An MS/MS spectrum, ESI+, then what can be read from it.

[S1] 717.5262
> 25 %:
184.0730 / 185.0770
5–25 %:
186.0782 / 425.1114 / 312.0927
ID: Best ion formula, uncertain: C39H75NO8P+. tR 482 s. Collision energy 30.

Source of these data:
Sample origin: Caenorhabditis elegans
Instrument: Thermo Orbitrap ID-X Tribrid
Medium: NGM plates with OP50, 51 mM NaCl
Time: day 1 adult
Genotype: wild type
Method: positive mode lipidomics, C18
Material: whole worms (day 1 adults)
This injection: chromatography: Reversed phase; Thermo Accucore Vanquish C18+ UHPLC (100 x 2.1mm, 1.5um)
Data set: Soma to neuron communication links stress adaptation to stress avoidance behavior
